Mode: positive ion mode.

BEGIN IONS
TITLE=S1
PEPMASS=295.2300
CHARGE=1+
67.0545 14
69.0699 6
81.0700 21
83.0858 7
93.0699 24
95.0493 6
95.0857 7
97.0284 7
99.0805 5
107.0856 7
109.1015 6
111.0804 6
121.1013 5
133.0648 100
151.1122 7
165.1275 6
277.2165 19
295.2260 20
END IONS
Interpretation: By mass alone: 95.0857 C7H11+, 95.0493 C6H7O+, 93.0699 C7H9+, 83.0858 C6H11+, 81.0700 C6H9+, 69.0699 C5H9+, 67.0545 C5H7+. Observed at 331 s.

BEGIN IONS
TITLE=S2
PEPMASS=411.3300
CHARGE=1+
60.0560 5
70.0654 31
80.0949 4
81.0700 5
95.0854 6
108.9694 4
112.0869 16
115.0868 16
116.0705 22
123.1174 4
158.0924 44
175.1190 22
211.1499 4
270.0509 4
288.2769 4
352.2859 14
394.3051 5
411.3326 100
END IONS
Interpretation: Losses from the precursor: NH3 to 394.3051. By mass alone: 158.0924 C6H12N3O2+, 123.1174 C9H15+, 116.0705 C5H10NO2+, 115.0868 C5H11N2O+, 112.0869 C5H10N3+, 95.0854 C7H11+, 81.0700 C6H9+, 70.0654 C4H8N+. Observed at 333 s.

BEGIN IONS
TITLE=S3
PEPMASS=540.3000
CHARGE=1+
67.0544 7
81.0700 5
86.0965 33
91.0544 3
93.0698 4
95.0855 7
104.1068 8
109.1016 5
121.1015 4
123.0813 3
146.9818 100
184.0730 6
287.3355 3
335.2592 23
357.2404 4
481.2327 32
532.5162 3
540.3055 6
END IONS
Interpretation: By mass alone: 104.1068 C5H14NO+, 95.0855 C7H11+, 86.0965 C5H12N+, 81.0700 C6H9+, 67.0544 C5H7+. Observed at 333 s.

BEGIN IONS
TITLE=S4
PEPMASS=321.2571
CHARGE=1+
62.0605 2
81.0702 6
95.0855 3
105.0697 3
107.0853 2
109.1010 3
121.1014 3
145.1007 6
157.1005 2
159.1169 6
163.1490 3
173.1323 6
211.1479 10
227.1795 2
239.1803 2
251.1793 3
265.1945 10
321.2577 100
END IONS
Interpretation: C24H33+; most likely C24H36O2 as [M+H-2H2O]+. No structure assigned. (p = 0.75). Observed at 334 s.
Peak assignments: m/z 81.0702 C6H9+; m/z 95.0855 C7H11+; m/z 105.0697 C8H9+; m/z 107.0853 C8H11+; m/z 109.1010 C8H13+; m/z 121.1014 C9H13+; m/z 145.1007 C11H13+; m/z 157.1005 C12H13+; m/z 159.1169 C12H15+; m/z 163.1490 C12H19+; m/z 173.1323 C13H17+; m/z 211.1479 C16H19+; m/z 227.1795 C17H23+; m/z 239.1803 C18H23+; m/z 251.1793 C19H23+; m/z 265.1945 C20H25+; m/z 321.2577 precursor
Candidates for C24H36O2 [M+H-2H2O]+, with the chance of each: CC12CCC(O)CC1=CC(O)C1C2CCC2(C)C(C3=CCCC3)CCC12, p=0.37; CC#CC(C)(O)C1CCC2C3CC=C4CC(O)CCC4(C)C3CCC21C, p=0.06; C=CCC1(O)CC2C3CC=C4CC(O)CCC4(C)C3CCC2(C)C1=CC, p=0.04; other, p=0.53

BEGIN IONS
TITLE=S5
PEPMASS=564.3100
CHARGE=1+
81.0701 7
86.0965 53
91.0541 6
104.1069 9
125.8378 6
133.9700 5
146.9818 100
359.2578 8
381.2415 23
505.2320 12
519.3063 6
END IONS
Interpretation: By mass alone: 104.1069 C5H14NO+, 91.0541 C7H7+, 86.0965 C5H12N+, 81.0701 C6H9+. Observed at 336 s.

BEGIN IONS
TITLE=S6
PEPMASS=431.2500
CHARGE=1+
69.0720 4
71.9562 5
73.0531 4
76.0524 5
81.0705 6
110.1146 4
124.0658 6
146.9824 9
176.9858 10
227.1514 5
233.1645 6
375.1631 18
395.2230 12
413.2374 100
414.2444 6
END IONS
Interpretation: The ion is C28H32FN2O+. This scan alone may not settle the call. (p = 0.91). Observed at 338 s.
Peak assignments: m/z 81.0705 C6H9+; m/z 233.1645 C14H21N2O+; m/z 395.2230 C28H29NO+•; m/z 413.2374 C28H30FN2+

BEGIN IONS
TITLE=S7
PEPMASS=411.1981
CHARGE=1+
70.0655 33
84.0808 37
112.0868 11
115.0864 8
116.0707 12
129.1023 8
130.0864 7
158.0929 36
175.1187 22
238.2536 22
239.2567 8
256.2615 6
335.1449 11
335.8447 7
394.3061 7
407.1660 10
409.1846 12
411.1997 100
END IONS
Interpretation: By mass alone: 130.0864 C6H12NO2+, 116.0707 C5H10NO2+, 115.0864 C5H11N2O+, 112.0868 C5H10N3+, 84.0808 C5H10N+, 70.0655 C4H8N+. Candidate ion formulas, none certain: C17H27N6O6+ (67% of fragment height). Observed at 339 s.

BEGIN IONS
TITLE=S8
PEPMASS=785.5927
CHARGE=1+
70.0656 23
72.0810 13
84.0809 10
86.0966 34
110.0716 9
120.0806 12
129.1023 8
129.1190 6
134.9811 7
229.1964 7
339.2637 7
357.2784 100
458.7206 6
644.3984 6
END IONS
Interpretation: By mass alone: 120.0806 C8H10N+, 86.0966 C5H12N+, 84.0809 C5H10N+, 72.0810 C4H10N+, 70.0656 C4H8N+. Observed at 340 s.

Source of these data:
Species: Mus musculus
MS platform: Q Exactive
Preparation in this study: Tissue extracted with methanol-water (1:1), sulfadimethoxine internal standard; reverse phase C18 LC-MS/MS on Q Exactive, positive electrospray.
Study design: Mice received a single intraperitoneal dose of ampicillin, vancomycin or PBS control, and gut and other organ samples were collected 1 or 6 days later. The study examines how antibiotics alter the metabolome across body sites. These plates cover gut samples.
Run details: extract: methanol-water (1:1); method: reverse phase C18, positive ESI, Q Exactive
Dataset: ABX 3D Mouse Plates 1-16
Keywords: 3DMouse
MassIVE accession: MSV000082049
